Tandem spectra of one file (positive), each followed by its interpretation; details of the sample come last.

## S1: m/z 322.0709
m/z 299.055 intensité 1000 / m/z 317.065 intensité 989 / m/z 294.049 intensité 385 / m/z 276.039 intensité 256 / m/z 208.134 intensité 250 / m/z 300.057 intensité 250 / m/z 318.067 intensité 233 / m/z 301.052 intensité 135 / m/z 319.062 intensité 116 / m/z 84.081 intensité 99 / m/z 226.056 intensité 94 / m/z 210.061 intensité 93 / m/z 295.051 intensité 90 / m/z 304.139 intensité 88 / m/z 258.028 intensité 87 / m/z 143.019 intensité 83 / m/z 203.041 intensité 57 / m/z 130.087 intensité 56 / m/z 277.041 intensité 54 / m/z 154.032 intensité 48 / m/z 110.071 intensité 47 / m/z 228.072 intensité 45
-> By mass alone: 130.087 C6H12NO2+, 84.081 C5H10N+. Elutes at 19 s.

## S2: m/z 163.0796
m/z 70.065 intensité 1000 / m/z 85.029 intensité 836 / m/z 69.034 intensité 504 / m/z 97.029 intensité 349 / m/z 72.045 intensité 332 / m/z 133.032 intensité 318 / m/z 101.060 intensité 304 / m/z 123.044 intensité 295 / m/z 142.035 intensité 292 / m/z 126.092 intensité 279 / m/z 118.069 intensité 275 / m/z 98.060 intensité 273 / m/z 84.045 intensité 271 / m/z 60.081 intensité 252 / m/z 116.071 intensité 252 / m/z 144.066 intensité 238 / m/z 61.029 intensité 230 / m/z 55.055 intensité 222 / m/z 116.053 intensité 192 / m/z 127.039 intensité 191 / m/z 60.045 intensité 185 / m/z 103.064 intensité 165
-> C6H12NO4+; most likely C6H13NO5 as [M+H-H2O]+. No structure assigned. The selected precursor is its M+1 isotope peak. Confidence 0.84. Elutes at 19 s.

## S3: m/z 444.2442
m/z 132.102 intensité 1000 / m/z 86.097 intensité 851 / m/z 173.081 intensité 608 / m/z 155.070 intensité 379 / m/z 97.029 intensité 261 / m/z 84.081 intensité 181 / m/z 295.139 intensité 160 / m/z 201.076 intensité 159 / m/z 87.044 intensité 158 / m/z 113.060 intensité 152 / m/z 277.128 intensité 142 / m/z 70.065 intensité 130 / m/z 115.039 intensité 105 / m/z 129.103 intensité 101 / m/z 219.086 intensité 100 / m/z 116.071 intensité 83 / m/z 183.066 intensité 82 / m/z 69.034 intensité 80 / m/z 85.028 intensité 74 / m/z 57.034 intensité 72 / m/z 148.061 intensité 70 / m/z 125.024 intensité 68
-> Tentative formulas, best first: C18H38NO11+ (score 0.86, explains 92%). If C18H38NO11+: peaks explained: 295.139 C12H23O8+, 201.076 C9H13O5+, 173.081 C8H13O4+, 155.070 C8H11O3+, 97.029 C5H5O2+, 87.044 C4H7O2+. Elutes at 25 s.

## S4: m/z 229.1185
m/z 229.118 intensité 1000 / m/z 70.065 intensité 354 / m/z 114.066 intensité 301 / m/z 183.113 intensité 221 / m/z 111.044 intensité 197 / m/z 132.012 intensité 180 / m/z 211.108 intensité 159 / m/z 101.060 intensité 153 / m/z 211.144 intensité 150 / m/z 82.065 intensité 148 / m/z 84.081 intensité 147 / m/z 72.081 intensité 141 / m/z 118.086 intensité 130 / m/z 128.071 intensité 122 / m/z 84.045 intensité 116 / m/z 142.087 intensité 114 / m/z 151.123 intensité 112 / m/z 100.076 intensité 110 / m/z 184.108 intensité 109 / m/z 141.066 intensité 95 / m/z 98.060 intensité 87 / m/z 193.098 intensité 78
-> Mass differences fit H2O to 211.108, 2 H2O to 193.098, CH2O2 to 183.113, C5H7NO3 to 100.076. Main product ions: 183.113 C9H15N2O2+, 70.065 C4H8N+. C10H17N2O4+; most likely C10H16N2O4 as [M+H]+. No structure assigned. Confidence 0.84. Elutes at 25 s.

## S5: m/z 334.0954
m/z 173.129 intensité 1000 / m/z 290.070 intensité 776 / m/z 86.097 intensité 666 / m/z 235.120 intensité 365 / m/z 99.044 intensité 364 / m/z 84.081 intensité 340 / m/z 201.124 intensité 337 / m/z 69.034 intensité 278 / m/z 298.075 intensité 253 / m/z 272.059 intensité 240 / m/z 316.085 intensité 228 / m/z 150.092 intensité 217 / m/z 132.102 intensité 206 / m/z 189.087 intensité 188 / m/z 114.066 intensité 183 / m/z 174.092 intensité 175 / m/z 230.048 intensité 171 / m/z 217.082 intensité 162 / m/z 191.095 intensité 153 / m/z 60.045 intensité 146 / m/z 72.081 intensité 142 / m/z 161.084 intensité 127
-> Mass differences fit H2O to 316.085, 2 H2O to 298.075. Tentative formulas, best first: C16H17ClN3O3+ (score 0.67, explains 87%); C15H17N3O4P+ (score 0.23, explains 96%). The first would be C16H16ClN3O3 as [M+H]+. If C16H17ClN3O3+: assigned ions: 290.070 C14H13ClN3O2+, 99.044 C5H7O2+, 86.097 C5H12N+, 84.081 C5H10N+. Elutes at 26 s.

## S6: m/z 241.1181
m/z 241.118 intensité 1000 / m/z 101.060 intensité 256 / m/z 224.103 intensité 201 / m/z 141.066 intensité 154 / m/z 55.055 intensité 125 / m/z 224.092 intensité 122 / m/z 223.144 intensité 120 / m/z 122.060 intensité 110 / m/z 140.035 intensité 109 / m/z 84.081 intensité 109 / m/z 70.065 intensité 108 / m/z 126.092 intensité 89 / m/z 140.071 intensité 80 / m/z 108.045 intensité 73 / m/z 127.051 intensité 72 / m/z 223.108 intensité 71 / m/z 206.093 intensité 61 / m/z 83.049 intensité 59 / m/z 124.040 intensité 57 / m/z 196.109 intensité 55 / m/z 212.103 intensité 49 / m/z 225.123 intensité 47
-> Mass differences fit NH3 to 224.092, H2O to 223.108. Fragments: 224.092 C11H14NO4+, 141.066 C6H9N2O2+, 140.035 C6H6NO3+, 122.060 C7H8NO+, 101.060 C5H9O2+, 55.055 C4H7+. Best ion formula, uncertain: C11H17N2O4+. Confidence 0.71. Elutes at 26 s.

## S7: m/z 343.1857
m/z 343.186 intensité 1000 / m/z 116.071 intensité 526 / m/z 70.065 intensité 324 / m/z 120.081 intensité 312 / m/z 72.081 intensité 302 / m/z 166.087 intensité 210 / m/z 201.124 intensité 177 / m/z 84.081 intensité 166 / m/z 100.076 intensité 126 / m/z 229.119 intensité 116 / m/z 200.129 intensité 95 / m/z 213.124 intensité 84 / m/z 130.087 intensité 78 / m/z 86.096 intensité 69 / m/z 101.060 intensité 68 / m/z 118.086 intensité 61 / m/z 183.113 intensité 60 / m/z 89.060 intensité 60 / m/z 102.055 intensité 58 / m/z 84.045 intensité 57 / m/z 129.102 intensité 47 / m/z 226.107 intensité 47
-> By mass alone: 120.081 C8H10N+, 116.071 C5H10NO2+, 70.065 C4H8N+. Possible markers: 120.081 (phenylalanine immonium), 70.065 (proline immonium). Tentative formulas, best first: C16H27N2O6+ (score 0.22, explains 100%). Elutes at 32 s.

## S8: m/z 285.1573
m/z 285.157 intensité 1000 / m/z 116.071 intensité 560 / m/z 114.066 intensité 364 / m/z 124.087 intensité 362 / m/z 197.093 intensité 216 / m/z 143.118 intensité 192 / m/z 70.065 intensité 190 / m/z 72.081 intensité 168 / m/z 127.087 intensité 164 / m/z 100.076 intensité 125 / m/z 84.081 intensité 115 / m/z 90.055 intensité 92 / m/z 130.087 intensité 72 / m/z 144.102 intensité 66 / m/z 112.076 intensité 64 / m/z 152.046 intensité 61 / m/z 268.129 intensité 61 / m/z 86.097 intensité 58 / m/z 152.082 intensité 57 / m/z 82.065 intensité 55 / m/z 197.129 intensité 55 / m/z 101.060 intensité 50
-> By mass alone: 124.087 C6H10N3+, 116.071 C5H10NO2+, 114.066 C4H8N3O+. Elutes at 34 s.

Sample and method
Source: Homo sapiens
Mass spectrometer: Q Exactive
Study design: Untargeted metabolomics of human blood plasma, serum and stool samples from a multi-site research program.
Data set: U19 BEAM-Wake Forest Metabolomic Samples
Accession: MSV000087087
